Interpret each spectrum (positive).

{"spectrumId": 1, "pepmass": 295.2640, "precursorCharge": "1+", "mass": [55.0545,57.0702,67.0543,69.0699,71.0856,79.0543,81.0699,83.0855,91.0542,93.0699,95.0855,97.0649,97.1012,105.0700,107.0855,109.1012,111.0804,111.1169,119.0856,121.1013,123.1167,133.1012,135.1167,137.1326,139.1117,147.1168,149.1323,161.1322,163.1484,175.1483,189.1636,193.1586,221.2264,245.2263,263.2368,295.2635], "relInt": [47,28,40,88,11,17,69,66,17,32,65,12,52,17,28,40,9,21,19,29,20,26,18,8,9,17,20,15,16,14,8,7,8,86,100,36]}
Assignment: A weak lead: FA 18:1;O methyl ester, C19H36O3, [M+H-H2O]+. Confidence 0.66. Elutes at 1.0 min.
Annotated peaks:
  55.0545: C4H7+
  57.0702: C4H9+
  67.0543: C5H7+
  69.0699: C5H9+
  71.0856: C5H11+
  79.0543: C6H7+
  81.0699: C6H9+
  83.0855: C6H11+
  91.0542: C7H7+
  93.0699: C7H9+
  95.0855: C7H11+
  97.0649: C6H9O+
  97.1012: C7H13+
  105.0700: C8H9+
  107.0855: C8H11+
  109.1012: C8H13+
  111.0804: C7H11O+
  111.1169: C8H15+
  119.0856: C9H11+
  121.1013: C9H13+
  123.1167: C9H15+
  133.1012: C10H13+
  135.1167: C10H15+
  137.1326: C10H17+
  139.1117: C9H15O+
  147.1168: C11H15+
  149.1323: C11H17+
  161.1322: C12H17+
  163.1484: C12H19+
  193.1586: C13H21O+
  221.2264: C16H29+ loss of C3H6O2
  245.2263: C18H29+ loss of CH6O2
  263.2368: C18H31O+ loss of CH4O
  295.2635: C19H35O2+ (precursor)

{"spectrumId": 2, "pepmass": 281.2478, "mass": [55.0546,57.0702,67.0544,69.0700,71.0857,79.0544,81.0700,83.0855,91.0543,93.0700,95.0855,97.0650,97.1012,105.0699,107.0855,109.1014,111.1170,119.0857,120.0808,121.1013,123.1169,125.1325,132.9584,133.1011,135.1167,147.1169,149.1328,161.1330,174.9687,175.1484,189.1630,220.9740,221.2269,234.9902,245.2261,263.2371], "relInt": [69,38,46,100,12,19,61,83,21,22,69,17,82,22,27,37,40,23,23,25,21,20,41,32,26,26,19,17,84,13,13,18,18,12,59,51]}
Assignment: Losses from the precursor: H2O to 263.2371, 2 H2O to 245.2261, C2H4O2 to 221.2269. Fragments with one fitting formula: 135.1167 C10H15+, 125.1325 C9H17+, 123.1169 C9H15+, 121.1013 C9H13+, 111.1170 C8H15+, 109.1014 C8H13+, 107.0855 C8H11+, 97.1012 C7H13+, 97.0650 C6H9O+, 95.0855 C7H11+, 93.0700 C7H9+, 83.0855 C6H11+, 81.0700 C6H9+, 79.0544 C6H7+, 71.0857 C5H11+, 69.0700 C5H9+, 67.0544 C5H7+, 57.0702 C4H9+, 55.0546 C4H7+. Formula: undetermined. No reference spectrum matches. Elutes at 1.0 min.

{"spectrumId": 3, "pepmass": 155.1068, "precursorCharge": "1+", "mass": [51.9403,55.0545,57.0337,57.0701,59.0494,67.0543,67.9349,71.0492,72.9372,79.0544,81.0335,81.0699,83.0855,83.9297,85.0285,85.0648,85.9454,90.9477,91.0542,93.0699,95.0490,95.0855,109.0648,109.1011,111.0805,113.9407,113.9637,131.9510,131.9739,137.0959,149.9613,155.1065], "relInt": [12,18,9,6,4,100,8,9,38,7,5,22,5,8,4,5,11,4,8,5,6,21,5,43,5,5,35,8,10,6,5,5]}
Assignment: C9H15O2+; most likely C9H14O2 as [M+H]+. No structure assigned. Confidence 0.89. Elutes at 1.0 min.
Annotated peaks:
  55.0545: C4H7+
  57.0337: C3H5O+ loss of C6H10O
  57.0701: C4H9+ loss of C5H6O2
  59.0494: C3H7O+ loss of C6H8O
  67.0543: C5H7+ loss of C4H8O2
  71.0492: C4H7O+ loss of C5H8O
  79.0544: C6H7+ loss of C3H8O2
  81.0335: C5H5O+ loss of C4H10O
  81.0699: C6H9+ loss of C3H6O2
  83.0855: C6H11+ loss of C3H4O2
  85.0285: C4H5O2+ loss of C5H10
  85.0648: C5H9O+ loss of C4H6O
  91.0542: C7H7+ loss of C2H8O2
  93.0699: C7H9+ loss of C2H6O2
  95.0490: C6H7O+ loss of C3H8O
  95.0855: C7H11+ loss of C2H4O2
  109.0648: C7H9O+ loss of C2H6O
  109.1011: C8H13+ loss of CH2O2
  111.0805: C7H11O+ loss of C2H4O
  137.0959: C9H13O+ loss of H2O
  155.1065: C9H15O2+ (precursor)

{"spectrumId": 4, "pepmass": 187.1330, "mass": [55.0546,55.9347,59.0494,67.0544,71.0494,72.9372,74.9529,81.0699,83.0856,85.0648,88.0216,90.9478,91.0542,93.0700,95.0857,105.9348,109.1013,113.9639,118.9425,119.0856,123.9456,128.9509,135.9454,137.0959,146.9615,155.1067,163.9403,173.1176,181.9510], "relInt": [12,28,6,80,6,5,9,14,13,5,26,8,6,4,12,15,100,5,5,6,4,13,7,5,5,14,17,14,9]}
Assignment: C10H19O3+; most likely C10H18O3 as [M+H]+. No structure assigned. Confidence 0.85. Elutes at 1.1 min.
Annotated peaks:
  55.0546: C4H7+
  59.0494: C3H7O+
  67.0544: C5H7+
  71.0494: C4H7O+
  81.0699: C6H9+
  83.0856: C6H11+
  85.0648: C5H9O+
  91.0542: C7H7+ loss of C3H12O3
  93.0700: C7H9+ loss of C3H10O3
  95.0857: C7H11+ loss of C3H8O3
  109.1013: C8H13+ loss of C2H6O3
  119.0856: C9H11+ loss of CH8O3
  137.0959: C9H13O+ loss of CH6O2
  155.1067: C9H15O2+ loss of CH4O
  173.1176: C9H17O3+ loss of CH2

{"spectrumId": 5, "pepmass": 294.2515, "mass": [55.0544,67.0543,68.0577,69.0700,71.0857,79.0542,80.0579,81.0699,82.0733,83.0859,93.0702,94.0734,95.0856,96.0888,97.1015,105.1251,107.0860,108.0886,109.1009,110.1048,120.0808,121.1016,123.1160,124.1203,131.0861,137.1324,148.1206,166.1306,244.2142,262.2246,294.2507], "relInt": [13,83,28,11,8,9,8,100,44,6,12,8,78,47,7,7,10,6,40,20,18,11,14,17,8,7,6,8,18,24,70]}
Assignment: Losses from the precursor: CH4O to 262.2246. Fragments with one fitting formula: 123.1160 C9H15+, 81.0699 C6H9+, 79.0542 C6H7+, 71.0857 C5H11+, 69.0700 C5H9+, 67.0543 C5H7+, 55.0544 C4H7+. Formula: undetermined. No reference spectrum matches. Elutes at 1.3 min.

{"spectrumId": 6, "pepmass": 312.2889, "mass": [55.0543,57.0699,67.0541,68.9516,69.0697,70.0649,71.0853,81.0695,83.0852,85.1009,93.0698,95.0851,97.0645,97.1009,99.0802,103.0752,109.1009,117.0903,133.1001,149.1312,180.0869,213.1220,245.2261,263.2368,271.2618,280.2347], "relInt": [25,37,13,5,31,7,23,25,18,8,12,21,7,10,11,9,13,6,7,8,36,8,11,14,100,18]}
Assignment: Best ion formula, uncertain: C19H38NO2+. Likely class: Fatty Acyls. Confidence 0.89. Elutes at 1.4 min.
Annotated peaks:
  55.0543: C4H7+
  57.0699: C4H9+
  67.0541: C5H7+
  69.0697: C5H9+
  71.0853: C5H11+
  81.0695: C6H9+
  83.0852: C6H11+
  85.1009: C6H13+
  93.0698: C7H9+
  95.0851: C7H11+
  97.0645: C6H9O+
  97.1009: C7H13+
  99.0802: C6H11O+
  103.0752: C5H11O2+
  109.1009: C8H13+
  117.0903: C6H13O2+
  133.1001: C10H13+
  149.1312: C11H17+
  245.2261: C18H29+ loss of CH9NO2
  263.2368: C18H31O+ loss of CH7NO
  271.2618: C17H35O2+ loss of C2H3N

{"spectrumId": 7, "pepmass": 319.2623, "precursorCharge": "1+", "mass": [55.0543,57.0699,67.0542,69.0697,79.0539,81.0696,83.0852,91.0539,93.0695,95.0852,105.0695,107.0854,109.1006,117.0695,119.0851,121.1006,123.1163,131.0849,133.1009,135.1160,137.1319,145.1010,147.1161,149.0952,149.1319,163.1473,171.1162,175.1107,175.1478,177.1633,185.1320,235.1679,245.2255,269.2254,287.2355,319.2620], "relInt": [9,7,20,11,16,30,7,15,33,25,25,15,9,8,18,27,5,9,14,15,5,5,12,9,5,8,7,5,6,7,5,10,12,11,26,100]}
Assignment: A weak lead: FA 20:3;O methyl ester, C21H36O3, [M+H-H2O]+. Confidence 0.74. Elutes at 1.4 min.
Annotated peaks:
  55.0543: C4H7+
  57.0699: C4H9+
  67.0542: C5H7+
  69.0697: C5H9+
  79.0539: C6H7+
  81.0696: C6H9+
  83.0852: C6H11+
  91.0539: C7H7+
  93.0695: C7H9+
  95.0852: C7H11+
  105.0695: C8H9+
  107.0854: C8H11+
  109.1006: C8H13+
  117.0695: C9H9+
  119.0851: C9H11+
  121.1006: C9H13+
  123.1163: C9H15+
  131.0849: C10H11+
  133.1009: C10H13+
  135.1160: C10H15+
  137.1319: C10H17+
  145.1010: C11H13+
  147.1161: C11H15+
  149.0952: C10H13O+
  149.1319: C11H17+
  163.1473: C12H19+
  171.1162: C13H15+
  175.1107: C12H15O+
  175.1478: C13H19+
  177.1633: C13H21+
  235.1679: C15H23O2+ loss of C6H12
  245.2255: C18H29+ loss of C3H6O2
  269.2254: C20H29+ loss of CH6O2
  287.2355: C20H31O+ loss of CH4O
  319.2620: C21H35O2+ (precursor)

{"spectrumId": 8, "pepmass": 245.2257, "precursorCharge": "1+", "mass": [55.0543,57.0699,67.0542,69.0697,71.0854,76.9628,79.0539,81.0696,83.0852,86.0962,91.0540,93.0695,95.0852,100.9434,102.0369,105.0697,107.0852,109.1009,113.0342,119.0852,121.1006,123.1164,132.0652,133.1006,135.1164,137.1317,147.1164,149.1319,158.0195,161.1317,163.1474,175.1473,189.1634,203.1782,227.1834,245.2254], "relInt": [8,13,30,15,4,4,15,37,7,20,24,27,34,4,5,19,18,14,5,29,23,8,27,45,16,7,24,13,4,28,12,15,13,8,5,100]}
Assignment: Losses from the precursor: C3H6 to 203.1782, C4H8 to 189.1634. Fragments with one fitting formula: 163.1474 C12H19+, 161.1317 C12H17+, 149.1319 C11H17+, 147.1164 C11H15+, 137.1317 C10H17+, 135.1164 C10H15+, 133.1006 C10H13+, 123.1164 C9H15+, 121.1006 C9H13+, 119.0852 C9H11+, 109.1009 C8H13+, 107.0852 C8H11+, 105.0697 C8H9+, 95.0852 C7H11+, 93.0695 C7H9+, 91.0540 C7H7+, 83.0852 C6H11+, 81.0696 C6H9+, 79.0539 C6H7+, 71.0854 C5H11+, 69.0697 C5H9+, 67.0542 C5H7+, 57.0699 C4H9+, 55.0543 C4H7+. Formula: undetermined. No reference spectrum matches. Elutes at 1.4 min.

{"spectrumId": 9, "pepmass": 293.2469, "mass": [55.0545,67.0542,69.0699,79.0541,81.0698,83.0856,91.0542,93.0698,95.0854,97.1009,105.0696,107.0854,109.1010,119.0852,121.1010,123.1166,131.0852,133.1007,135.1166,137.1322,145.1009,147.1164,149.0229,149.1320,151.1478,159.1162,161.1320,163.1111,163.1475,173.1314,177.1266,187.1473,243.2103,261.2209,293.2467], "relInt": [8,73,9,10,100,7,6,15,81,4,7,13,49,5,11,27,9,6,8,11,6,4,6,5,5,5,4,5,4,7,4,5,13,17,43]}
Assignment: A weak lead: FA 18:3 methyl ester, C19H32O2, [M+H]+. Confidence 0.84. Elutes at 1.4 min.
Annotated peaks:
  55.0545: C4H7+
  67.0542: C5H7+
  69.0699: C5H9+
  79.0541: C6H7+
  81.0698: C6H9+
  83.0856: C6H11+
  91.0542: C7H7+
  93.0698: C7H9+
  95.0854: C7H11+
  97.1009: C7H13+
  105.0696: C8H9+
  107.0854: C8H11+
  109.1010: C8H13+
  119.0852: C9H11+
  121.1010: C9H13+
  123.1166: C9H15+
  131.0852: C10H11+
  133.1007: C10H13+
  135.1166: C10H15+
  137.1322: C10H17+
  145.1009: C11H13+
  147.1164: C11H15+
  149.1320: C11H17+
  151.1478: C11H19+
  159.1162: C12H15+
  161.1320: C12H17+
  163.1111: C11H15O+
  163.1475: C12H19+
  177.1266: C12H17O+
  243.2103: C18H27+ loss of CH6O2
  261.2209: C18H29O+ loss of CH4O
  293.2467: C19H33O2+ (precursor)

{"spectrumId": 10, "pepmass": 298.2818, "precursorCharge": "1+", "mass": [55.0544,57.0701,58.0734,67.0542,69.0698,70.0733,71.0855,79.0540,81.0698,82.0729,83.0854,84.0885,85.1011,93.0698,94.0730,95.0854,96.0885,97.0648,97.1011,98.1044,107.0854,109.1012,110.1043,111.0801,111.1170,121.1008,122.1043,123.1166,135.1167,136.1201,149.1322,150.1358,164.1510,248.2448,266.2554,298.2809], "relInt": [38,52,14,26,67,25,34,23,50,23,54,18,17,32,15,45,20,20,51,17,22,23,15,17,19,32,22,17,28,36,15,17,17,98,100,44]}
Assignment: Losses from the precursor: CH4O to 266.2554. Fragments with one fitting formula: 97.1011 C7H13+, 97.0648 C6H9O+, 95.0854 C7H11+, 93.0698 C7H9+, 85.1011 C6H13+, 83.0854 C6H11+, 81.0698 C6H9+, 79.0540 C6H7+, 71.0855 C5H11+, 69.0698 C5H9+, 67.0542 C5H7+, 57.0701 C4H9+, 55.0544 C4H7+. Formula: undetermined. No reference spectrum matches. Elutes at 1.6 min.

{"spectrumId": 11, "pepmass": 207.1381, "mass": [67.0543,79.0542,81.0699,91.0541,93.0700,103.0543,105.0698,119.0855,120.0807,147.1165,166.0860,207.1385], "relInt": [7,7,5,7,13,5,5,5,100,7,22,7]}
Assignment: Fragments with one fitting formula: 147.1165 C11H15+, 105.0698 C8H9+, 103.0543 C8H7+, 93.0700 C7H9+, 91.0541 C7H7+, 79.0542 C6H7+, 67.0543 C5H7+. Formula: undetermined. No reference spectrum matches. Elutes at 1.8 min.

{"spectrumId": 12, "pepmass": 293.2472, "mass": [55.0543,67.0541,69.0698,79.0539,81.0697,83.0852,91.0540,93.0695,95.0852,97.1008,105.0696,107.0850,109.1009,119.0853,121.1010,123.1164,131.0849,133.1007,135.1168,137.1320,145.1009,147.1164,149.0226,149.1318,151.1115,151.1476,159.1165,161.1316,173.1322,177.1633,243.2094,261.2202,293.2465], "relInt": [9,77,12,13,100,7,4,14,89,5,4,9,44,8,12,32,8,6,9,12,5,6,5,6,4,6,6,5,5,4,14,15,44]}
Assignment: A weak lead: FA 18:3 methyl ester, C19H32O2, [M+H]+. Confidence 0.84. Elutes at 2.0 min.
Annotated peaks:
  55.0543: C4H7+
  67.0541: C5H7+
  69.0698: C5H9+
  79.0539: C6H7+
  81.0697: C6H9+
  83.0852: C6H11+
  91.0540: C7H7+
  93.0695: C7H9+
  95.0852: C7H11+
  97.1008: C7H13+
  105.0696: C8H9+
  107.0850: C8H11+
  109.1009: C8H13+
  119.0853: C9H11+
  121.1010: C9H13+
  123.1164: C9H15+
  131.0849: C10H11+
  133.1007: C10H13+
  135.1168: C10H15+
  137.1320: C10H17+
  145.1009: C11H13+
  147.1164: C11H15+
  149.1318: C11H17+
  151.1115: C10H15O+
  151.1476: C11H19+
  159.1165: C12H15+
  161.1316: C12H17+
  177.1633: C13H21+
  243.2094: C18H27+ loss of CH6O2
  261.2202: C18H29O+ loss of CH4O
  293.2465: C19H33O2+ (precursor)

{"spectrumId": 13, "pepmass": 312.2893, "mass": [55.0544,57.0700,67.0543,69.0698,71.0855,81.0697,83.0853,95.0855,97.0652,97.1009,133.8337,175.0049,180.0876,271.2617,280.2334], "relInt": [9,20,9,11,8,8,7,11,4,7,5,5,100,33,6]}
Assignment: Best ion formula, uncertain: C19H38NO2+. Much of the strong signal is not assigned to this ion. Elutes at 2.1 min.

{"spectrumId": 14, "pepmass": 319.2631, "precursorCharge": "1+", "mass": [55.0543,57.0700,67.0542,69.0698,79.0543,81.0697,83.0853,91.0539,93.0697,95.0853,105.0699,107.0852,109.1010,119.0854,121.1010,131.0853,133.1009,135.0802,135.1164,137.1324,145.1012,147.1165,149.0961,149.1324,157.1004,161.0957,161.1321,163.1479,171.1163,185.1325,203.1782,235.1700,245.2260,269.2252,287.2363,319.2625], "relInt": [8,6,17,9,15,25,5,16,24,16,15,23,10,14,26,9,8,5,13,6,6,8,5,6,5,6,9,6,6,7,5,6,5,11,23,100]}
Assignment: A weak lead: FA 20:3;O methyl ester, C21H36O3, [M+H-H2O]+. Confidence 0.74. Elutes at 2.3 min.
Annotated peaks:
  55.0543: C4H7+
  57.0700: C4H9+
  67.0542: C5H7+
  69.0698: C5H9+
  79.0543: C6H7+
  81.0697: C6H9+
  83.0853: C6H11+
  91.0539: C7H7+
  93.0697: C7H9+
  95.0853: C7H11+
  105.0699: C8H9+
  107.0852: C8H11+
  109.1010: C8H13+
  119.0854: C9H11+
  121.1010: C9H13+
  131.0853: C10H11+
  133.1009: C10H13+
  135.0802: C9H11O+
  135.1164: C10H15+
  137.1324: C10H17+
  145.1012: C11H13+
  147.1165: C11H15+
  149.0961: C10H13O+
  149.1324: C11H17+
  157.1004: C12H13+
  161.0957: C11H13O+
  161.1321: C12H17+
  163.1479: C12H19+
  171.1163: C13H15+
  203.1782: C15H23+
  245.2260: C18H29+ loss of C3H6O2
  269.2252: C20H29+ loss of CH6O2
  287.2363: C20H31O+ loss of CH4O
  319.2625: C21H35O2+ (precursor)

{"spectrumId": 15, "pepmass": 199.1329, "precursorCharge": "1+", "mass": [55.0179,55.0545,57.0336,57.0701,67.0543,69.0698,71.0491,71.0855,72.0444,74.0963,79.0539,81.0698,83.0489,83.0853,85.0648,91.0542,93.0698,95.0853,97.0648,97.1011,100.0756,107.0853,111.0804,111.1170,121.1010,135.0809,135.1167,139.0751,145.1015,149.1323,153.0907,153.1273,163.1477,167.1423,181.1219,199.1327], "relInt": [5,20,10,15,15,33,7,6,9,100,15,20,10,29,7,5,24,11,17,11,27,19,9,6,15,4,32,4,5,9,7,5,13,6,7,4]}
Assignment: Composition C11H19O3+; not identified further. Confidence 0.99. Elutes at 2.4 min.
Annotated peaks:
  55.0179: C3H3O+
  55.0545: C4H7+
  57.0336: C3H5O+
  57.0701: C4H9+
  67.0543: C5H7+
  69.0698: C5H9+
  71.0491: C4H7O+
  71.0855: C5H11+
  79.0539: C6H7+
  81.0698: C6H9+
  83.0489: C5H7O+
  83.0853: C6H11+
  85.0648: C5H9O+
  91.0542: C7H7+
  93.0698: C7H9+
  95.0853: C7H11+
  97.0648: C6H9O+
  97.1011: C7H13+
  107.0853: C8H11+ loss of C3H8O3
  111.0804: C7H11O+ loss of C4H8O2
  111.1170: C8H15+ loss of C3H4O3
  121.1010: C9H13+ loss of C2H6O3
  135.0809: C9H11O+ loss of C2H8O2
  135.1167: C10H15+ loss of CH2O2 + H2O
  139.0751: C8H11O2+ loss of C3H8O
  145.1015: C11H13+ loss of 3 H2O
  153.0907: C9H13O2+ loss of C2H6O
  153.1273: C10H17O+ loss of CH2O2
  181.1219: C11H17O2+ loss of H2O
  199.1327: C11H19O3+ (precursor)

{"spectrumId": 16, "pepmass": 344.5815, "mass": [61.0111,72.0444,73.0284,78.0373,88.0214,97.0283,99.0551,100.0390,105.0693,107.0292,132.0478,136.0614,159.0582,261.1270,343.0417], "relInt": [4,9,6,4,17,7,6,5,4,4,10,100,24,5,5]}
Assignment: Fragments with one fitting formula: 136.0614 C5H6N5+, 99.0551 C4H7N2O+, 97.0283 C5H5O2+, 73.0284 C3H5O2+, 72.0444 C3H6NO+. Formula: undetermined. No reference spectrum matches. Elutes at 2.4 min.

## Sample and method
Organism: Mus musculus
Mass spectrometer: Q Exactive
Title: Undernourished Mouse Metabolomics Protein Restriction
